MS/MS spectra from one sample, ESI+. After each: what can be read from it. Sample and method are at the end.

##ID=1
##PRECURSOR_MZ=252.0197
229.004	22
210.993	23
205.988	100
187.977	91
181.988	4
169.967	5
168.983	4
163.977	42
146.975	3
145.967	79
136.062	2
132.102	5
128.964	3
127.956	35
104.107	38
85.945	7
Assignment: Likely inorganic or metal-containing ion. RT 489 s. CE 35.

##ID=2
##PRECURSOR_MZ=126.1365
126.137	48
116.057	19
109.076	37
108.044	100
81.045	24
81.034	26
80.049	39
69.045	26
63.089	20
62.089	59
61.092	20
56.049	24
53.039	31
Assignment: No formula scored well. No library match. RT 487 s. CE 35.

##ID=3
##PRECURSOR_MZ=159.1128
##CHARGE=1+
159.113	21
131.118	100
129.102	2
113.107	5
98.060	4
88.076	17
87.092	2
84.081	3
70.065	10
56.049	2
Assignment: Likely 4-(2-hydroxyethyl)piperazine-1-carbaldehyde, O=CN1CCN(CCO)CC1 (C7H14N2O2, [M+H]+). Likely class: Diazinanes. RT 489 s. CE 35.
Possible structures for C7H14N2O2 [M+H]+ (probability): 4-(2-hydroxyethyl)piperazine-1-carbaldehyde, O=CN1CCN(CCO)CC1 (0.74); 1-(2-hydroxyethyl)-3-methylpiperazin-2-one, CC1NCCN(CCO)C1=O (0.03); not listed (0.23)
Assigned peaks: 70.065 = C4H8N+ (C3H7NO2 lost); 88.076 = C4H10NO+ (C3H5NO lost); 98.060 = C5H8NO+ (C2H7NO lost); 113.107 = C6H13N2+ (CH2O2 lost); 131.118 = C6H15N2O+ (CO lost); 159.113 = C7H15N2O2+ (precursor)

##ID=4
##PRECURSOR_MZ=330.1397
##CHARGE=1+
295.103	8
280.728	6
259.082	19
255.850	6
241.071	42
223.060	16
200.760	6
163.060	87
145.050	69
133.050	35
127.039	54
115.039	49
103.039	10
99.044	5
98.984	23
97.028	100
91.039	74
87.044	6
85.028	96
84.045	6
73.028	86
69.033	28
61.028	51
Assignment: Tentatively Glcp-(1<->1)-Xylp, OCC1OC(OC2OCC(O)C(O)C2O)C(O)C(O)C1O or a related isomer (C11H20O10, [M+NH4]+). Likely class: Organooxygen compounds. RT 489 s. CE 35.
Possible structures for C11H20O10 [M+NH4]+ (probability): Vicianose, OC1COC(OCC2OC(O)C(O)C(O)C2O)C(O)C1O (0.14); Glcp-(1<->1)-Xylp, OCC1OC(OC2OCC(O)C(O)C2O)C(O)C(O)C1O (0.07); Galactose-beta-1,4-xylose, OCC1OC(OC2COC(O)C(O)C2O)C(O)C(O)C1O (0.07); sambubiose, OCC1OC(O)C(OC2OCC(O)C(O)C2O)C(O)C1O (0.04); beta-Gal-(1->3)-Ara, OCC1OC(OC2C(O)COC(O)C2O)C(O)C(O)C1O (0.04); not listed (0.64)
Assigned peaks: 61.028 = C2H5O2+; 69.033 = C4H5O+; 73.028 = C3H5O2+; 85.028 = C4H5O2+; 87.044 = C4H7O2+; 91.039 = C3H7O3+; 97.028 = C5H5O2+; 99.044 = C5H7O2+; 103.039 = C4H7O3+; 115.039 = C5H7O3+; 127.039 = C6H7O3+; 133.050 = C5H9O4+; 145.050 = C6H9O4+; 163.060 = C6H11O5+; 241.071 = C11H13O6+ (H11NO4 lost); 259.082 = C11H15O7+ (H9NO3 lost); 295.103 = C11H19O9+ (H2O + NH3 lost)

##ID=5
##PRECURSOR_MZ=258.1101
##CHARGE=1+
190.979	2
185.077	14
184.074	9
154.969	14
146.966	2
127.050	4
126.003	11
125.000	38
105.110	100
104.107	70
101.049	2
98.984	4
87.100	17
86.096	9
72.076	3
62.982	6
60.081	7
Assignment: Composition C8H21NO6P+; not identified further. Much of the strong signal is not assigned to this ion. RT 487 s. CE 35.

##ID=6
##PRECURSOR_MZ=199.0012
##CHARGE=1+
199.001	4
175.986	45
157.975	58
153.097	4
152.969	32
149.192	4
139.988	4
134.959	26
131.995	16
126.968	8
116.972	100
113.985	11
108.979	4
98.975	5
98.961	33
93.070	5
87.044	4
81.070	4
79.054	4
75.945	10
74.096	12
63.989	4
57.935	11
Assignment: Likely inorganic or metal-containing ion. RT 486 s. CE 35.

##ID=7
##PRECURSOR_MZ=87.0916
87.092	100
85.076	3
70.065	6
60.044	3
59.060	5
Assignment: Likely Piperazine, C1CNCCN1 (C4H10N2, [M+H]+). RT 486 s. CE 35.
Possible structures for C4H10N2 [M+H]+ (probability): Piperazine, C1CNCCN1 (0.80); not listed (0.20)
Assigned peaks: 59.060 = C2H7N2+ (C2H4 lost); 70.065 = C4H8N+ (NH3 lost); 87.092 = C4H11N2+ (precursor)

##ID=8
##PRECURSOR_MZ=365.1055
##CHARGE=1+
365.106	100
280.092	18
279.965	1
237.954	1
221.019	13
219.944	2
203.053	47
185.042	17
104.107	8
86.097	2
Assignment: Likely formula C12H22O11 ([M+Na]+, ion C12H22NaO11+). RT 489 s. CE 35.
Assigned peaks: 185.042 = C6H10NaO5+; 203.053 = C6H12NaO6+; 365.106 = C12H22NaO11+ (precursor)

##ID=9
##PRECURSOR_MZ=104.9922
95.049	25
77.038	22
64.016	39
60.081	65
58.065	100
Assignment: No formula scored well. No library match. RT 488 s. CE 35.

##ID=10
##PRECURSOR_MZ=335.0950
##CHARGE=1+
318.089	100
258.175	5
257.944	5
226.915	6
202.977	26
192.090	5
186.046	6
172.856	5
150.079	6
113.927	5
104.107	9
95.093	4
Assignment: Composition C11H20NaO10+; not identified further. A better scan would help confirm this. Much of the strong signal is not assigned to this ion. RT 487 s. CE 35.

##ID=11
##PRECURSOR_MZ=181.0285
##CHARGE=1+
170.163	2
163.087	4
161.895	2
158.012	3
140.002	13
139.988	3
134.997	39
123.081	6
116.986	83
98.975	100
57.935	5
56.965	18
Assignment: Likely inorganic or metal-containing ion. RT 488 s. CE 35.

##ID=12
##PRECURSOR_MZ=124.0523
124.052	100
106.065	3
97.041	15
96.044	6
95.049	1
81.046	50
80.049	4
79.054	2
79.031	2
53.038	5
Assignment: Precursor loses HCN to 97.041, HNCO to 81.046. By mass alone: 96.044 C5H6NO+, 80.049 C5H6N+, 53.038 C4H5+. No formula scored well. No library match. RT 485 s. CE 35.

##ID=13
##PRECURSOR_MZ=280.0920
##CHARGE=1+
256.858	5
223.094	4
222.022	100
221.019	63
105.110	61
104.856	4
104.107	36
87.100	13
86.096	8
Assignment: Composition C8H20NNaO6P+; not identified further. Much of the strong signal is not assigned to this ion. RT 490 s. CE 35.

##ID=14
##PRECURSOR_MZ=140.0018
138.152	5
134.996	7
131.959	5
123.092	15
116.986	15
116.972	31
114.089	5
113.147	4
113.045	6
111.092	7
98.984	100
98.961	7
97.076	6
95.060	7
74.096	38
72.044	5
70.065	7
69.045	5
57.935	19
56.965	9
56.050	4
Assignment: Likely inorganic or metal-containing ion. RT 489 s. CE 35.

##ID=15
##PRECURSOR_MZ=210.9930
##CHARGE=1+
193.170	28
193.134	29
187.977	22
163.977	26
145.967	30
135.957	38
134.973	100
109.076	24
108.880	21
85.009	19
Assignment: Likely inorganic or metal-containing ion. RT 486 s. CE 35.

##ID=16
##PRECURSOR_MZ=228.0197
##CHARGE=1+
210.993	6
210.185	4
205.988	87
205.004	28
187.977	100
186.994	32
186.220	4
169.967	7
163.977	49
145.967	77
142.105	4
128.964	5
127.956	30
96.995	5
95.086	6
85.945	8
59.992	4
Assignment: Likely inorganic or metal-containing ion. A better scan would help confirm this. RT 486 s. CE 35.

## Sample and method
Organism: Homo sapiens
Acquired on: Thermo Orbitrap Fusion Lumos Tribrid
Material: pre-infusion CD19 CAR-T cells
Method: HILIC positive mode
Clinical group: leukemia
This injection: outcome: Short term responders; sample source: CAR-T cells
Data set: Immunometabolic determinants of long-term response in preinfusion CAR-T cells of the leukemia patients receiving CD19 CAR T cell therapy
